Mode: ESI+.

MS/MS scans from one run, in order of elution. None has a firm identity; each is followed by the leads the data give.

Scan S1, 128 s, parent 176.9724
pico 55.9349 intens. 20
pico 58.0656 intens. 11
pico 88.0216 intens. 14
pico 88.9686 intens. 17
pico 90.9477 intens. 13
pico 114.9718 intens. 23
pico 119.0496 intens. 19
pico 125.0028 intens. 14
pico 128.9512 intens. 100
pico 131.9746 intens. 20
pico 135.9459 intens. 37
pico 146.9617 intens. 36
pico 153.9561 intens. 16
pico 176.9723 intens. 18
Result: Reads as inorganic or metal-containing ion.

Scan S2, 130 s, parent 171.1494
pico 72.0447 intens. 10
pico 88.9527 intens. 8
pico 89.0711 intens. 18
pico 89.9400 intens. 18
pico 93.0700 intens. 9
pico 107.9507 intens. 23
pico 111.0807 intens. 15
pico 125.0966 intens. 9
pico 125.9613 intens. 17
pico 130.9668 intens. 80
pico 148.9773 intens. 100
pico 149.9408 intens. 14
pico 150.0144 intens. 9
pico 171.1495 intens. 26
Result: Tentative composition C9H19N2O+. This scan alone may not settle the call. Much of the strong signal is not assigned to this ion.

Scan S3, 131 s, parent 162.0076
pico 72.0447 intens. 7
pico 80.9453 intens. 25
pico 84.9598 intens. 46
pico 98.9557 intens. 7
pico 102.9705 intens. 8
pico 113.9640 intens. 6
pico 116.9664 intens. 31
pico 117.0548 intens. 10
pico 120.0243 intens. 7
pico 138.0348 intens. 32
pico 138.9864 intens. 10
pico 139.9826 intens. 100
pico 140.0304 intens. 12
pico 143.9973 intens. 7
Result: Reads as inorganic or metal-containing ion.

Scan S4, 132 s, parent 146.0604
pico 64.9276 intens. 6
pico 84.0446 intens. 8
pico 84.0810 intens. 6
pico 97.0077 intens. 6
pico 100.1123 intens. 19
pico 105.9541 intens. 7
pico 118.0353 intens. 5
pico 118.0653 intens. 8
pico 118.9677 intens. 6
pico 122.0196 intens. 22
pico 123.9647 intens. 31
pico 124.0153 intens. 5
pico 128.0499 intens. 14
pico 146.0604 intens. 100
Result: The ion is C9H8NO+. This scan alone may not settle the call.

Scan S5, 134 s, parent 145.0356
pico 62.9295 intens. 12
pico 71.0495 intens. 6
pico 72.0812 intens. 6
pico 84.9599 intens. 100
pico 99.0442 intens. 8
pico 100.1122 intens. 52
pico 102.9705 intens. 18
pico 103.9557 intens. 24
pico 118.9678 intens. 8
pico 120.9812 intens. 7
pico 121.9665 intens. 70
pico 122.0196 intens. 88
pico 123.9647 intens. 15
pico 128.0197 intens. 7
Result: Fragments with one fitting formula: 99.0442 C5H7O2+, 71.0495 C4H7O+.

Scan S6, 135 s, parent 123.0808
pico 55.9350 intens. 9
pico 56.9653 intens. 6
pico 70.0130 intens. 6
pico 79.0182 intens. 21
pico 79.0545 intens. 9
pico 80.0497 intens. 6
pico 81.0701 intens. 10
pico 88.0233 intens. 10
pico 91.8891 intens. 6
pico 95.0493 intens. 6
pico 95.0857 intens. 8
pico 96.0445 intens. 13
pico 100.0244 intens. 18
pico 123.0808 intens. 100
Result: Ion C8H11O+, likely [M+H]+ of C8H10O; structure open.

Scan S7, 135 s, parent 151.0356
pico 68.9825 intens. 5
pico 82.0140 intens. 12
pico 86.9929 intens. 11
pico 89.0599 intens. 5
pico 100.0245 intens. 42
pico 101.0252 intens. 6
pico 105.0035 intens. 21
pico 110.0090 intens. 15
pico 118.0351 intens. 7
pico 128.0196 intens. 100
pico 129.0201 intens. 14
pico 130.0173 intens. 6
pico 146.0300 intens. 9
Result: Likely magnesium adduct ion: MgC5H7N2O2+.

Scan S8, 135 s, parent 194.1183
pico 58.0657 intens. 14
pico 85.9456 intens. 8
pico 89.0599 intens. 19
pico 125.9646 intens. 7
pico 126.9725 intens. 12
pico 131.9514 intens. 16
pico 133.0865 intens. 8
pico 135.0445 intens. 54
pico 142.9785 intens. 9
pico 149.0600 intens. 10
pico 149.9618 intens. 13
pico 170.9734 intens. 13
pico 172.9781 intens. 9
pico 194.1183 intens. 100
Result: Tentative composition C11H16NO2+.
Fragment ions: 58.0657 = C3H8N+; 135.0445 = C8H7O2+; 149.0600 = C9H9O2+; 194.1183 = precursor
Chance of each structure for C11H16NO2 [M]+: (3-carboxyphenyl)methyl-trimethylazanium, C[N+](C)(C)Cc1cccc(C(=O)O)c1: 0.47; (4-carboxyphenyl)methyl-trimethylazanium, C[N+](C)(C)Cc1ccc(C(=O)O)cc1: 0.05; something else: 0.48

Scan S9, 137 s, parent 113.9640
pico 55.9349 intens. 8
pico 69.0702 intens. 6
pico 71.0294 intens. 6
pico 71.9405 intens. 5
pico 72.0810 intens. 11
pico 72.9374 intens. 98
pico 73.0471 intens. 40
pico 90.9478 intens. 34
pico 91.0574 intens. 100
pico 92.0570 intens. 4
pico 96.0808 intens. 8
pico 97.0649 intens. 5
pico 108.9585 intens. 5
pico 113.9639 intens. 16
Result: Likely iron adduct ion: FeC2H4NO+.

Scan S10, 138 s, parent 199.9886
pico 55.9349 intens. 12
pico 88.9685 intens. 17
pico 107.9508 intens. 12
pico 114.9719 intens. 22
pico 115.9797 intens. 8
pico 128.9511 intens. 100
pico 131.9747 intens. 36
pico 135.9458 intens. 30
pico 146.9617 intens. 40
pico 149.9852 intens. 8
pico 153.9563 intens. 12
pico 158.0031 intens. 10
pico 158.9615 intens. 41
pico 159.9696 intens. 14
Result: Reads as inorganic or metal-containing ion.

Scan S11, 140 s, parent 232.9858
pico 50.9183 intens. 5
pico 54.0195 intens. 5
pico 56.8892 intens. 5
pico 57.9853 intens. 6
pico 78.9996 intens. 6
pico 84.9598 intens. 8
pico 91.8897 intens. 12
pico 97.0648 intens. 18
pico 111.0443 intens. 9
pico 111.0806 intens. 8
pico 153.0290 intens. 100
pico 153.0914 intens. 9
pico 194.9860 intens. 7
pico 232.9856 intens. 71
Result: Precursor loses SO3 to 153.0290.

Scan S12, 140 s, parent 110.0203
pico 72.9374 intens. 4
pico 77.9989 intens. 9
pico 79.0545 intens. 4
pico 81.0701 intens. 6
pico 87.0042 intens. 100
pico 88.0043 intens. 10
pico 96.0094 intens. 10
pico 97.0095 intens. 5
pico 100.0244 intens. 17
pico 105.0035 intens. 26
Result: Likely magnesium adduct ion: MgC2H4N3O+.

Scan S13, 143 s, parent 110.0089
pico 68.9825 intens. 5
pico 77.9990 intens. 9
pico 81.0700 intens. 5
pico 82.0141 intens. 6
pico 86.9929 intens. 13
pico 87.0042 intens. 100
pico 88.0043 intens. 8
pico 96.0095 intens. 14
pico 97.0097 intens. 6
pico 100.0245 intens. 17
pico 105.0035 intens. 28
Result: Likely magnesium adduct ion: MgC3H4NO2+.

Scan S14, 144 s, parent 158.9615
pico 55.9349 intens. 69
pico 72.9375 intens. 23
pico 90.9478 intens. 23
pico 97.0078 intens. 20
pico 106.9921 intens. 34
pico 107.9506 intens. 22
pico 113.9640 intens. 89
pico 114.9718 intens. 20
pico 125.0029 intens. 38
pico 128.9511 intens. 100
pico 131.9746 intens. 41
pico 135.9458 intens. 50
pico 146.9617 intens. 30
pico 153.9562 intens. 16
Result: Reads as inorganic or metal-containing ion.

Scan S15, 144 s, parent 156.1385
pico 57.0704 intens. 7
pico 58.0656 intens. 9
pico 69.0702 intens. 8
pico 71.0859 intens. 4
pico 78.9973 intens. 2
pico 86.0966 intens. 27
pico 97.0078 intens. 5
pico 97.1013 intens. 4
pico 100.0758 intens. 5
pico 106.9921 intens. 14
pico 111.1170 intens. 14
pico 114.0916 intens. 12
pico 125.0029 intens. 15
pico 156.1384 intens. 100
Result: Tentatively the lipid FA 9:1 amide (C9H17NO, [M+H]+).
Fragment ions: 57.0704 = C4H9+; 58.0656 = C3H8N+; 69.0702 = C5H9+; 71.0859 = C5H11+; 86.0966 = C5H12N+; 97.1013 = C7H13+; 100.0758 = C5H10NO+; 111.1170 = C8H15+; 114.0916 = C6H12NO+; 156.1384 = precursor

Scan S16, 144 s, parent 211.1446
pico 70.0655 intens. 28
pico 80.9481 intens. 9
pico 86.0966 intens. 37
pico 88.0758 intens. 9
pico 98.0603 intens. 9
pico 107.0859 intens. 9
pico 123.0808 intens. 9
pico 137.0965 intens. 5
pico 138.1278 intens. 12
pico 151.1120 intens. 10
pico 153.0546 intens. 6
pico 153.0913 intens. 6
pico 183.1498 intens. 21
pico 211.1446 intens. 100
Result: [M+H]+ of C11H18N2O2; a weak lead is Cyclo(proline-leucine), CC(C)CC1NC(=O)C2CCCN2C1=O or something close to it. Class: Carboxylic acids and derivatives.
Fragment ions: 70.0655 = C4H8N+; 86.0966 = C5H12N+; 88.0758 = C4H10NO+; 98.0603 = C5H8NO+; 107.0859 = C8H11+; 123.0808 = C8H11O+; 137.0965 = C9H13O+; 138.1278 = C9H16N+; 151.1120 = C10H15O+; 153.0913 = C9H13O2+; 183.1498 = C10H19N2O+; 211.1446 = precursor
Chance of each structure for C11H18N2O2 [M+H]+: Cyclo(proline-leucine), CC(C)CC1NC(=O)C2CCCN2C1=O: 0.66; something else: 0.34

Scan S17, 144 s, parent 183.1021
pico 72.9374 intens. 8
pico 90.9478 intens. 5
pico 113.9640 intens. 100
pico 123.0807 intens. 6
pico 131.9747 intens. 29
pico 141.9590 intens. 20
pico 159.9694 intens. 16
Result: Reads as inorganic or metal-containing ion.

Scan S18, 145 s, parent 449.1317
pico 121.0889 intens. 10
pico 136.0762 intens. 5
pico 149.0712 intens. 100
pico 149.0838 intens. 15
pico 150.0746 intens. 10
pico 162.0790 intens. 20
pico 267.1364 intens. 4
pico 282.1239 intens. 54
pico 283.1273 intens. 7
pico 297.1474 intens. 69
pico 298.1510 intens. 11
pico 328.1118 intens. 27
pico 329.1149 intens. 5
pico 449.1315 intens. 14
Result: Tentative composition C20H25N4O4S2+.
Fragment ions: 121.0889 = C8H11N+•; 136.0762 = C8H10NO+; 149.0712 = C8H9N2O+; 149.0838 = C9H11NO+•; 162.0790 = C9H10N2O+•; 282.1239 = C16H16N3O2+; 297.1474 = C17H19N3O2+•; 328.1118 = C17H18N3O2S+; 449.1315 = precursor

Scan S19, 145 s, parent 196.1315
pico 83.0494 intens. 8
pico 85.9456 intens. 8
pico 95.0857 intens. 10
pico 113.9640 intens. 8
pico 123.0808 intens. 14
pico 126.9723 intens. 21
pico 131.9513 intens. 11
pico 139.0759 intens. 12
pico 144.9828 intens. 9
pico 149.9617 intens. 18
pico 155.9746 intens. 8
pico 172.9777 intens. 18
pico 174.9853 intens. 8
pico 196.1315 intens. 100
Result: The ion is C9H19NNaO2+. Another ion of the same compound would help confirm this.

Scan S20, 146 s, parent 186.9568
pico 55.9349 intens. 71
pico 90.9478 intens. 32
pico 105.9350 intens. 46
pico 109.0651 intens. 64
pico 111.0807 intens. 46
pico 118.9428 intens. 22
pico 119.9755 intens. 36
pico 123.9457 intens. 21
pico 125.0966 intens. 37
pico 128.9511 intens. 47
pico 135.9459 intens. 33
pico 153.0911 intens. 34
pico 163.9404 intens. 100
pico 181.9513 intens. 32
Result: Reads as inorganic or metal-containing ion.

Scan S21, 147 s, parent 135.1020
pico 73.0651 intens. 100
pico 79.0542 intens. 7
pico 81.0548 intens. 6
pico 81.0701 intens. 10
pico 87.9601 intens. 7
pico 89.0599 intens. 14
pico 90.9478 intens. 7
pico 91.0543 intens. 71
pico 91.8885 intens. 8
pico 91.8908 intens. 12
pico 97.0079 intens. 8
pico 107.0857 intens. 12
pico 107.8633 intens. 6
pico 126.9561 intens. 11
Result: [M+H]+ of C6H14O3, probably 2-(2-Ethoxyethoxy)ethanol, CCOCCOCCO.
Fragment ions: 73.0651 = C4H9O+ (*CCOCC); 81.0701 = C6H9+; 89.0599 = C4H9O2+
Chance of each structure for C6H14O3 [M+H]+: 2-(2-Ethoxyethoxy)ethanol, CCOCCOCCO: 0.80; something else: 0.20

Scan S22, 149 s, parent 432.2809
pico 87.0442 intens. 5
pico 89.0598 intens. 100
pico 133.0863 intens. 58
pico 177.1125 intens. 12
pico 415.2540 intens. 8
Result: [M+NH4]+ of C18H38O10, probably Nonaethylene glycol, OCCOCCOCCOCCOCCOCCOCCOCCOCCO. Class: Organooxygen compounds.
Fragment ions: 87.0442 = C4H7O2+; 89.0598 = C4H9O2+ (*CCOCCO); 133.0863 = C6H13O3+ (*CCOCCOCCO); 177.1125 = C8H17O4+ (*CCOCCOCCOCCO); 415.2540 = C18H39O10+
Chance of each structure for C18H38O10 [M+NH4]+: Nonaethylene glycol, OCCOCCOCCOCCOCCOCCOCCOCCOCCO: 0.88; something else: 0.12

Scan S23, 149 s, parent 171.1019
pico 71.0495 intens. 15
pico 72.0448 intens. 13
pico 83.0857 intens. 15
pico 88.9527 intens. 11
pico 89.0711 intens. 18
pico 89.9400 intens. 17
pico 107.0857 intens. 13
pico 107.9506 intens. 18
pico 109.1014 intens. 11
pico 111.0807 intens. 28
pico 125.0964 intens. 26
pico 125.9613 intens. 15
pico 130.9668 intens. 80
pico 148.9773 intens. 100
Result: Ion C9H15O3+, likely [M+H]+ of C9H14O3; structure open. Much of the strong signal is not assigned to this ion.

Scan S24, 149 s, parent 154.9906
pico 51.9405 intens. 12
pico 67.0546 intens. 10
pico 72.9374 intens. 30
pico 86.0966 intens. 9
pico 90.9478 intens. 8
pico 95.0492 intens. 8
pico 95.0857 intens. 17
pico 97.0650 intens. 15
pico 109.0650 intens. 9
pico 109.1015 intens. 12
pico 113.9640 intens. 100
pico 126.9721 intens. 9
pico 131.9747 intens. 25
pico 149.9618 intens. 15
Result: Likely iron adduct ion: FeC4H7N2O+.

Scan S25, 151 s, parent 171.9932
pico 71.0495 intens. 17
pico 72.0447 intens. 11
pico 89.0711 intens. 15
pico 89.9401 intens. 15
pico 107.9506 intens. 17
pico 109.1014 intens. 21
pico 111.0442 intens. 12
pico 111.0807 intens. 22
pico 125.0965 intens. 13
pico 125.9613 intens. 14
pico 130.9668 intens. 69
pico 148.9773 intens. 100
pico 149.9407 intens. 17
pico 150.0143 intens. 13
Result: Likely iron adduct ion: FeC4H8N2O2+. This scan alone may not settle the call.

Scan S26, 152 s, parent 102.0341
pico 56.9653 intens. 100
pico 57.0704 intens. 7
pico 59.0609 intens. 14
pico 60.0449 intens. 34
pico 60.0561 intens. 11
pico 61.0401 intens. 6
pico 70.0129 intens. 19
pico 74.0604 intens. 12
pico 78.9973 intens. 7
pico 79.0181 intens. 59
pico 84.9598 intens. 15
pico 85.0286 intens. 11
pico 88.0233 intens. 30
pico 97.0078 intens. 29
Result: Unknown.

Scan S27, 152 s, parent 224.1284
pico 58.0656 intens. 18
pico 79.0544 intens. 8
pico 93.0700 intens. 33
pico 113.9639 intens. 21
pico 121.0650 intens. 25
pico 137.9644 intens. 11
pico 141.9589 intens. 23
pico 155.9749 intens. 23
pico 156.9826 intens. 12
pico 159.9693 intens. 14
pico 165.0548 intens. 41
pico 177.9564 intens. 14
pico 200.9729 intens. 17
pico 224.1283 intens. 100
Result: The ion is C12H18NO3+.

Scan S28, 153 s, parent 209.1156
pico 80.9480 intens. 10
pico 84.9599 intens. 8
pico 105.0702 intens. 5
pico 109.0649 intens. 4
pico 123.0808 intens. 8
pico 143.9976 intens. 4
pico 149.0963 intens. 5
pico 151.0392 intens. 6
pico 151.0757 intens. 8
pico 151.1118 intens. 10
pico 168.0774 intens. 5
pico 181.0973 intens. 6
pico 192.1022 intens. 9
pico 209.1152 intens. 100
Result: Tentative composition C10H18NaO3+. This spectrum alone may not be enough to confirm it.

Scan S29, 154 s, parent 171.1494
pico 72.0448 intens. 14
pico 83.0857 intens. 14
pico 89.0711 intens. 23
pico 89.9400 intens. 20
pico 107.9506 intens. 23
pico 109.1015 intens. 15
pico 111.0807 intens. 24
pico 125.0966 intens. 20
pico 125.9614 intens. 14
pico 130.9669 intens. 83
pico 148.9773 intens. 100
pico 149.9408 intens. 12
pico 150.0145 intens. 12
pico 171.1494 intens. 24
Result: Tentative composition C9H19N2O+. This scan alone may not settle the call. Much of the strong signal is not assigned to this ion.
